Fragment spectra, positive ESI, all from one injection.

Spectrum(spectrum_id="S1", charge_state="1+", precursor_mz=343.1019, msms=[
    (69.0338,37),
    (81.0337,114,"C5H5O+"),
    (85.0286,40,"C4H5O2+"),
    (97.0285,21),
    (109.0286,55,"C6H5O2+"),
    (131.0495,25),
    (137.0598,87,"C8H9O2+"),
    (140.0468,68),
    (151.0753,24),
    (155.0704,68,"C8H11O3+"),
    (161.0597,98,"C10H9O2+"),
    (162.0679,29),
    (163.0753,87,"C10H11O2+"),
    (175.0753,81,"C11H11O2+"),
    (181.0495,999,"C9H9O4+"),
    (199.0604,30),
    (219.1015,24),
    (265.0859,35),
    (293.1165,40),
    (297.1125,72),
    (299.1279,84),
    (311.1277,169),
    (325.0914,92,"C15H17O8+"),
    (325.1417,28)
])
[M+H-H2O]+ of C15H20O10; a weak lead is COc1cc(C(=O)OCC2OC(O)C(O)C(O)C2O)cc(OC)c1O or something close to it. (p = 0.59). tR 2.6 min.
Ranked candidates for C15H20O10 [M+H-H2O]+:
- 0.59 COc1cc(C(=O)OCC2OC(O)C(O)C(O)C2O)cc(OC)c1O
- 0.04 Benzoic acid + 1O, 2MeO, O-Hex, COc1cc(C(=O)OC2OC(CO)C(O)C(O)C2O)cc(OC)c1O
- 0.37 not listed

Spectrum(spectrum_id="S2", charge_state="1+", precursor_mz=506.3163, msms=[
    (59.0496,28),
    (73.0287,50,"C3H5O2+"),
    (73.0649,32),
    (87.0441,999,"C4H7O2+"),
    (89.0598,270,"C4H9O2+"),
    (95.0492,46,"C6H7O+"),
    (113.0596,180,"C6H9O2+"),
    (117.0911,38),
    (131.0705,128,"C6H11O3+"),
    (133.0860,149,"C6H13O3+"),
    (139.0758,20),
    (157.0862,54,"C8H13O3+"),
    (175.0975,35),
    (177.1117,33),
    (181.0494,25),
    (219.1223,30)
])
Tentative composition C21H48NO12+. Class: Organooxygen compounds. (p = 0.69). tR 2.6 min.
Ranked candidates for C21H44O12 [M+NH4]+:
- 0.10 OCCOCCOCC(COCCOCCO)(COCCOCCO)COCCOCCO
- 0.05 COC(O)COCCOCCOCCOCCOCCOCCOCCOCCOCCO
- 0.85 not listed

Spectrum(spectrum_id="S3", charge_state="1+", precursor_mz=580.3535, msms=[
    (59.0496,37),
    (69.0339,22),
    (73.0286,68,"C3H5O2+"),
    (73.0650,46,"C4H9O+"),
    (87.0442,999,"C4H7O2+"),
    (89.0598,413,"C4H9O2+"),
    (95.0490,44,"C6H7O+"),
    (113.0597,215,"C6H9O2+"),
    (117.0911,36),
    (131.0704,108,"C6H11O3+"),
    (133.0860,190,"C6H13O3+"),
    (157.0864,37),
    (167.0697,44,"C9H11O3+"),
    (168.0736,24),
    (175.0967,42,"C8H15O4+"),
    (177.1123,33),
    (201.1128,25),
    (219.1230,21)
])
Tentative composition C24H54NO14+. Class: Organooxygen compounds. (p = 0.66). tR 2.6 min.
Ranked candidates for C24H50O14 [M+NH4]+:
- 0.20 OCCOCCOCCOCCOCCOCCOCCOCCOCCOCCOCCOCCOO
- 0.04 OCCOCCOCCOCCOCCOCCOOCCOCCOCCOCCOCCOCCO
- 0.76 not listed

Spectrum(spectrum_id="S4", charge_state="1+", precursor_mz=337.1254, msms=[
    (109.0643,22),
    (135.0809,21),
    (232.0707,999,"C11H13NaO4+•"),
    (275.1624,24),
    (305.0997,244,"C14H18NaO6+"),
    (319.1171,22),
    (319.1517,109),
    (337.1247,459,"precursor")
])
Ion C15H22NaO7+, likely [M+Na]+ of C15H22O7; structure open. (p = 0.85). tR 2.6 min.
Ranked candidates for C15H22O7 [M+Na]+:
- 0.18 COc1cc(C=CCO)cc(OC)c1OC(CO)C(O)CO (in silico)
- 0.82 not listed

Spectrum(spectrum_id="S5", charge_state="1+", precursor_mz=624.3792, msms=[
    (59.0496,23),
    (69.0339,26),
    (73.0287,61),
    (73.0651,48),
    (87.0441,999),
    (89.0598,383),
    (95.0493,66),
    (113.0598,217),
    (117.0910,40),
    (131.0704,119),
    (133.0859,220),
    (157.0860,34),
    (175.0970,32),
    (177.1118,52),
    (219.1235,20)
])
By mass alone: 133.0859 C6H13O3+, 131.0704 C6H11O3+, 113.0598 C6H9O2+, 95.0493 C6H7O+, 89.0598 C4H9O2+, 87.0441 C4H7O2+, 73.0287 C3H5O2+. Formula: undetermined. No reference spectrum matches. tR 2.7 min.

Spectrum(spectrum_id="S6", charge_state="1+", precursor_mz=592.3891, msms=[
    (87.0441,117,"C4H7O2+"),
    (89.0597,999,"C4H9O2+"),
    (129.9710,23),
    (130.0858,21),
    (131.0701,58,"C6H11O3+"),
    (133.0859,748,"C6H13O3+"),
    (175.0964,30),
    (177.1120,210,"C8H17O4+"),
    (353.7594,23),
    (547.3334,54,"C24H51O13+"),
    (592.3839,32,"precursor")
])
Ion C26H58NO13+, likely [M+NH4]+ of C26H54O13; structure open. Class: Organooxygen compounds. (p = 0.77). tR 2.7 min.
Ranked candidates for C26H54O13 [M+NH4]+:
- 0.43 CCOCCOCCOCCOCCOCCOCCOCCOCCOCCOCCOCCOCCO
- 0.05 OCCOCCOCCOCCOCCOCCCCOCCOCCOCCOCCOCCOCCO
- 0.52 not listed

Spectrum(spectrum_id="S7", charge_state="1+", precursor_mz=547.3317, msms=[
    (87.0441,105,"C4H7O2+"),
    (89.0597,999,"C4H9O2+"),
    (107.0703,28),
    (131.0702,30),
    (133.0858,489,"C6H13O3+"),
    (177.1124,122,"C8H17O4+"),
    (205.0476,24)
])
[M+H]+ of C24H50O13; best candidate, uncertain: dodecaethylene glycol, OCCOCCOCCOCCOCCOCCOCCOCCOCCOCCOCCOCCO. Class: Organooxygen compounds. (p = 0.60). tR 2.7 min.
Ranked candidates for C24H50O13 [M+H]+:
- 0.60 dodecaethylene glycol, OCCOCCOCCOCCOCCOCCOCCOCCOCCOCCOCCOCCO
- 0.40 not listed

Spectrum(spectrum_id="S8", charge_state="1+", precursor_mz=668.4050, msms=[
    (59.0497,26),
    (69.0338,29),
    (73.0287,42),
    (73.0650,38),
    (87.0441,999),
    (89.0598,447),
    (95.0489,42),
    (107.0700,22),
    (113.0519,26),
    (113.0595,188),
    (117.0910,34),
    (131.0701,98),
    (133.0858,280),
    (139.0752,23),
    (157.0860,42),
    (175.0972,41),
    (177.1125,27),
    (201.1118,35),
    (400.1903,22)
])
By mass alone: 133.0858 C6H13O3+, 131.0701 C6H11O3+, 113.0595 C6H9O2+, 89.0598 C4H9O2+, 87.0441 C4H7O2+. Formula: undetermined. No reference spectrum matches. tR 2.8 min.

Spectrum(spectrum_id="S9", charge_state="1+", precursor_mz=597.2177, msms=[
    (87.0439,47,"C4H7O2+"),
    (107.0492,79,"C7H7O+"),
    (108.9300,41),
    (110.8481,40),
    (122.1554,51),
    (127.0389,91,"C6H7O3+"),
    (137.0599,127,"C8H9O2+"),
    (151.0389,60,"C8H7O3+"),
    (159.0812,51,"C11H11O+"),
    (167.0701,475,"C9H11O3+"),
    (181.0495,999,"C9H9O4+"),
    (187.0758,93,"C12H11O2+"),
    (191.1060,49,"C12H15O2+"),
    (195.0659,63,"C10H11O4+"),
    (205.0850,52,"C12H13O3+"),
    (219.1009,52,"C13H15O3+"),
    (221.0802,85,"C12H13O4+"),
    (233.0805,783,"C13H13O4+"),
    (251.0914,41,"C13H15O5+"),
    (263.0918,277,"C14H15O5+"),
    (387.1458,106),
    (399.1443,101,"C22H23O7+"),
    (401.6895,49),
    (417.1555,509,"C22H25O8+")
])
[M+H]+ of C28H36O14; a weak lead is COc1cc(C(=O)C2COC(c3cc(OC)c(OC4OC(CO)C(O)C(O)C4O)c(OC)c3)C2CO)cc(OC)c1O or something close to it. Class: Lignan glycosides. (p = 0.51). tR 2.8 min.

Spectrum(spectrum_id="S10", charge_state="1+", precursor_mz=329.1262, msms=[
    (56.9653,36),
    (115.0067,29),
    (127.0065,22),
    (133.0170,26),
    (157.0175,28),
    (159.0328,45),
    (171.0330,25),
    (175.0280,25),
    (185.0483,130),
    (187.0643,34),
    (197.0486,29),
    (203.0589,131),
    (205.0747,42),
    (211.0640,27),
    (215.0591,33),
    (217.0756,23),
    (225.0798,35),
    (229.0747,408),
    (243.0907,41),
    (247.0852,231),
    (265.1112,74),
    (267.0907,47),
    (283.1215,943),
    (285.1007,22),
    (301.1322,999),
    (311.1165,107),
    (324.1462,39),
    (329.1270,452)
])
Reads as metal adduct ion. (p = 0.79). tR 2.8 min.

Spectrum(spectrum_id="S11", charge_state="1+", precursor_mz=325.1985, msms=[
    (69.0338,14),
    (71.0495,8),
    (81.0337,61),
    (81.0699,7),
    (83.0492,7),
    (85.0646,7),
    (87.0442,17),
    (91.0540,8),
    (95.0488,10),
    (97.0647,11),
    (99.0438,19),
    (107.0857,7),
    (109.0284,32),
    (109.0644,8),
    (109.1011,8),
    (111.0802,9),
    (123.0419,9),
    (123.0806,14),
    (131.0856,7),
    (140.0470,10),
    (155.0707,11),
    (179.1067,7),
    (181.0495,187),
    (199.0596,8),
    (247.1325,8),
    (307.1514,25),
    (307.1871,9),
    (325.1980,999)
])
Tentative composition C16H30NaO5+. A better scan would help confirm this. tR 2.8 min.

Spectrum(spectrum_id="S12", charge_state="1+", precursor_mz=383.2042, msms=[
    (69.0160,11),
    (69.0339,20,"C4H5O+"),
    (73.0337,11),
    (95.0493,18,"C6H7O+"),
    (95.0855,17,"C7H11+"),
    (97.8965,13),
    (99.0437,16,"C5H7O2+"),
    (105.0700,142,"C8H9+"),
    (107.0857,16,"C8H11+"),
    (109.0651,12,"C7H9O+"),
    (119.0856,12,"C9H11+"),
    (123.0416,14),
    (123.0806,17,"C8H11O+"),
    (137.0600,36,"C8H9O2+"),
    (147.1169,13,"C11H15+"),
    (224.8673,14),
    (239.1262,27),
    (251.1256,46),
    (263.1975,13),
    (265.8837,14),
    (283.1513,18,"C19H23S+"),
    (365.1945,127,"C24H29OS+"),
    (383.2041,999,"precursor")
])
[M+H]+ of C24H30O2S; best candidate, uncertain: CC12CCC3C(CC=C4CC(O)CCC43C)C1CC(=Cc1cccs1)C2=O. (p = 0.66). tR 2.8 min.
Ranked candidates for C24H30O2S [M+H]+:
- 0.66 CC12CCC3C(CC=C4CC(O)CCC43C)C1CC(=Cc1cccs1)C2=O
- 0.34 not listed

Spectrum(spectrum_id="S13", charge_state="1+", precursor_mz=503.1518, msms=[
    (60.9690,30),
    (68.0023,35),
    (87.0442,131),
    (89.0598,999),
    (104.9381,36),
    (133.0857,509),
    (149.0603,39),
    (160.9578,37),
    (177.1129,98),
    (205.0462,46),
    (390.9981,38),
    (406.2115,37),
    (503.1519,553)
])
By mass alone: 133.0857 C6H13O3+, 89.0598 C4H9O2+, 87.0442 C4H7O2+. Formula: undetermined. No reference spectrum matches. tR 2.8 min.

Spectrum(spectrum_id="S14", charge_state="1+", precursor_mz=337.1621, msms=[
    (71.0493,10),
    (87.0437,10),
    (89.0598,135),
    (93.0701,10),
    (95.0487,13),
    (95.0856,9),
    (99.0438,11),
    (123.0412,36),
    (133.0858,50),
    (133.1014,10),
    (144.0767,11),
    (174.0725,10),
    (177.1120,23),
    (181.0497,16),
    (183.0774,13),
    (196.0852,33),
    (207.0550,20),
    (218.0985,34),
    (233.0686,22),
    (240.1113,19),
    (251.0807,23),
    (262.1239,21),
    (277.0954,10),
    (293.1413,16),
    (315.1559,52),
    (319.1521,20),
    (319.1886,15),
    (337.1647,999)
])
Mass differences fit H2O to 319.1521. By mass alone: 144.0767 C5H10N3O2+, 133.1014 C10H13+, 133.0858 C6H13O3+, 99.0438 C5H7O2+, 95.0856 C7H11+, 93.0701 C7H9+, 89.0598 C4H9O2+, 87.0437 C4H7O2+, 71.0493 C4H7O+. Formula: undetermined. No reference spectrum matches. tR 2.8 min.

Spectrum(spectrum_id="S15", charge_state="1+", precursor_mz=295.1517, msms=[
    (71.0494,49,"C4H7O+"),
    (81.0335,40,"C5H5O+"),
    (81.0700,36,"C6H9+"),
    (95.0854,59,"C7H11+"),
    (99.0441,39,"C5H7O2+"),
    (107.0490,70,"C7H7O+"),
    (111.0806,35,"C7H11O+"),
    (121.0284,76,"C7H5O2+"),
    (121.1009,38,"C9H13+"),
    (123.0804,41,"C8H11O+"),
    (125.0598,117,"C7H9O2+"),
    (127.1118,90,"C8H15O+"),
    (133.0649,51,"C9H9O+"),
    (149.0958,42,"C10H13O+"),
    (151.0390,96,"C8H7O3+"),
    (151.0749,44,"C9H11O2+"),
    (159.0804,48,"C11H11O+"),
    (163.0756,48),
    (163.1120,64,"C11H15O+"),
    (173.0960,42,"C12H13O+"),
    (181.0495,91),
    (191.1061,102,"C12H15O2+"),
    (209.1171,376,"C12H17O3+"),
    (249.1469,38,"C13H22NaO3+"),
    (251.1619,61,"C13H24NaO3+"),
    (277.1423,46),
    (277.1797,50),
    (295.1516,999,"precursor")
])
Tentative composition C14H24NaO5+. This ion alone may not settle the call. (p = 0.87). tR 2.8 min.

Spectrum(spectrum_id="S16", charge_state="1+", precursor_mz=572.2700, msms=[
    (107.0492,31),
    (131.0490,40),
    (137.0592,25),
    (145.0648,23),
    (147.0443,21),
    (151.0751,37),
    (161.0597,52,"C10H9O2+"),
    (163.0753,201,"C10H11O2+"),
    (167.0703,999,"C9H11O3+"),
    (177.0913,37),
    (179.0700,45,"C10H11O3+"),
    (181.0857,94,"C10H13O3+"),
    (187.0750,31),
    (193.0858,248,"C11H13O3+"),
    (201.0901,22),
    (219.1014,24),
    (233.1174,44,"C14H17O3+"),
    (237.1124,28),
    (323.1276,30),
    (355.1541,103),
    (387.1802,77),
    (405.1905,183,"C22H29O7+")
])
[M+NH4]+ of C27H38O12; a weak lead is Ssioriside, COc1cc(CC(CO)C(COC2OCC(O)C(O)C2O)Cc2cc(OC)c(O)c(OC)c2)cc(OC)c1O or something close to it. Class: Lignan glycosides. (p = 0.69). tR 2.9 min.
Ranked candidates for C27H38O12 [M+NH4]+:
- 0.69 Ssioriside, COc1cc(CC(CO)C(COC2OCC(O)C(O)C2O)Cc2cc(OC)c(O)c(OC)c2)cc(OC)c1O
- 0.31 not listed

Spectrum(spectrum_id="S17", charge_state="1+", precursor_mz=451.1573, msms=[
    (91.0243,14),
    (137.0597,189,"C8H9O2+"),
    (215.0527,17,"C7H12NaO6+"),
    (285.1128,16,"C17H17O4+"),
    (299.7407,19),
    (319.2263,16),
    (350.8293,15),
    (433.2174,28),
    (451.1575,999,"precursor")
])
Tentative composition C20H28NaO10+. A better scan would help confirm this. (p = 0.86). tR 2.9 min.

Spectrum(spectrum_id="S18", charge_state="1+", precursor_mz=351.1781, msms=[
    (67.0157,74,"C2H4NaO+"),
    (73.0651,22),
    (87.0442,46,"C4H7O2+"),
    (89.0597,999,"C4H9O2+"),
    (90.0631,27),
    (107.0702,29),
    (133.0859,381,"C6H13O3+"),
    (144.0767,60),
    (166.0899,51),
    (177.1121,134,"C8H17O4+"),
    (188.1030,28),
    (221.1382,32),
    (283.1749,44),
    (351.1781,784,"precursor")
])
Tentative composition C17H28NaO6+. A better scan would help confirm this. (p = 0.68). tR 2.9 min.

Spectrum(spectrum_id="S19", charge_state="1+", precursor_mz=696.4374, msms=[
    (73.0651,26),
    (87.0442,154,"C4H7O2+"),
    (89.0598,999,"C4H9O2+"),
    (107.0703,25),
    (117.0910,21),
    (131.0704,45,"C6H11O3+"),
    (133.0859,543,"C6H13O3+"),
    (175.0967,23),
    (177.1122,147,"C8H17O4+")
])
[M+NH4]+ of C30H62O16, probably HO-PEG15-OH, OCCOCCOCCOCCOCCOCCOCCOCCOCCOCCOCCOCCOCCOCCOCCO. Class: Organooxygen compounds. (p = 0.89). tR 2.9 min.
Ranked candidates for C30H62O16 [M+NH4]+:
- 0.89 HO-PEG15-OH, OCCOCCOCCOCCOCCOCCOCCOCCOCCOCCOCCOCCOCCOCCOCCO
- 0.11 not listed

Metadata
Organism or sample type: Homo sapiens
Acquired on: Q Exactive
Treatment: bacteriophage therapy with antibiotics
Extract: ethanol-water (1:1)
Clinical group: Staphylococcus aureus device infection
Material: nasal cavity swab
Time: day 16
Method: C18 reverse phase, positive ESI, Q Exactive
Study: Bacteriophage
Tags: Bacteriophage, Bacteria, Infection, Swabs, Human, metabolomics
